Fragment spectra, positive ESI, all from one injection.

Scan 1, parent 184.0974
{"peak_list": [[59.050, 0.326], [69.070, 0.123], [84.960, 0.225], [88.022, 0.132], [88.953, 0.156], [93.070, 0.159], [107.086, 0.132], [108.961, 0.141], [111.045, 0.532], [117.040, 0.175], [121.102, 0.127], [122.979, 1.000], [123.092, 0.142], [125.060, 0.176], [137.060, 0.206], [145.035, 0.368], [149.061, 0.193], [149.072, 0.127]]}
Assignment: C9H14NO3+; most likely C9H10O3 as [M+NH4]+. No structure assigned. Some main peaks are unassigned, so the spectrum may be mixed. Retention time: 5.5 min.

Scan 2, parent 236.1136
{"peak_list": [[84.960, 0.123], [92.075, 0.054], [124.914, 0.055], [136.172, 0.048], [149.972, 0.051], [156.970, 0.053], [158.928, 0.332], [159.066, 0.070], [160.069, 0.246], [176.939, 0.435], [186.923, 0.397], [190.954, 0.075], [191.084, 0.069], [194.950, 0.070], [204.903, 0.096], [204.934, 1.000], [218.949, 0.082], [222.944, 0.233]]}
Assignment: Likely inorganic or metal-containing ion. Retention time: 4.5 min.

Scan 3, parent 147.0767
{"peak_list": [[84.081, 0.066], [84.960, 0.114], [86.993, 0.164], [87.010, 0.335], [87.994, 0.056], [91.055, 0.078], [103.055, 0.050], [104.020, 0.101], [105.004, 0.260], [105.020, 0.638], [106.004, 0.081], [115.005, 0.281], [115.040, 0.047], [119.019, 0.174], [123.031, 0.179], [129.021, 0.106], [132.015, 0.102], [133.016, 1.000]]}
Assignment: Tentative composition C5H11N2O3+. The call may need more than this one scan. Some main peaks are unassigned, so the spectrum may be mixed. Retention time: 2.3 min.

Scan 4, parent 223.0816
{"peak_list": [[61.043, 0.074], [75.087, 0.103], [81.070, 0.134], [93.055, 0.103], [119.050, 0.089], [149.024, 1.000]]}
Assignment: Small ions: 93.055 C3H9O3+. Formula: undetermined. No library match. Retention time: 1.5 min.

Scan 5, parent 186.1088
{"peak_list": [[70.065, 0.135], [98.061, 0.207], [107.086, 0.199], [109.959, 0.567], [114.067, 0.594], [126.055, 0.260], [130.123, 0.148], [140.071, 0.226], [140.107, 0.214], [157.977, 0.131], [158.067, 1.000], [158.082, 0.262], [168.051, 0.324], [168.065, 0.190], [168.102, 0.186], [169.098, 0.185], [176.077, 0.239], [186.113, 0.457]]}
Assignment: Small ions: 130.123 C7H16NO+. Formula: undetermined. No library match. Retention time: 3.8 min.

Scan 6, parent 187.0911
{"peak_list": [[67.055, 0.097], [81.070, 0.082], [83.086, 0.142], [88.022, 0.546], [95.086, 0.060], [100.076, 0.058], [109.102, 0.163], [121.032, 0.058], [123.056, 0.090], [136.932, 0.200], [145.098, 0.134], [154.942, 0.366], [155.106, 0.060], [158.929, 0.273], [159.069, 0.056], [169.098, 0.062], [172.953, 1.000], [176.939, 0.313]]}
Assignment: Small ions: 109.102 C8H13+, 100.076 C5H10NO+, 95.086 C7H11+, 83.086 C6H11+, 81.070 C6H9+, 67.055 C5H7+. Formula: undetermined. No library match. Retention time: 4.5 min.

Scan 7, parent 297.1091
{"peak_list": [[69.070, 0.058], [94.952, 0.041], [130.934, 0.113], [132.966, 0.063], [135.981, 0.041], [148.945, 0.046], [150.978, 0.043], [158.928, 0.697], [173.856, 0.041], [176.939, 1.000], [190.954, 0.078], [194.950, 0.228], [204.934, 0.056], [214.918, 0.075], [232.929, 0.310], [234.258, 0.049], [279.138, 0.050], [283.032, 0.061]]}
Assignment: Likely inorganic or metal-containing ion. Retention time: 3.8 min.

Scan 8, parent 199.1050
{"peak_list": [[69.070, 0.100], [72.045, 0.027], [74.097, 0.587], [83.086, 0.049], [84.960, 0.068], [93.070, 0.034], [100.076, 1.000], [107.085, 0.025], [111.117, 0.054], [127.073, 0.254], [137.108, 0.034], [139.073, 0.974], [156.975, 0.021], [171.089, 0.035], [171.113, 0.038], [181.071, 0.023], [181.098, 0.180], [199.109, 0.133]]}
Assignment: Small ions: 100.076 C5H10NO+, 74.097 C4H12N+, 69.070 C5H9+. Formula: undetermined. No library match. Retention time: 4.3 min.

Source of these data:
Instrument: Q Exactive
Preparation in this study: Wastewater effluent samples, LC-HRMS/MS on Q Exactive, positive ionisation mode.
Material: wastewater effluent
Method: positive mode LC-MS/MS Q Exactive
Project: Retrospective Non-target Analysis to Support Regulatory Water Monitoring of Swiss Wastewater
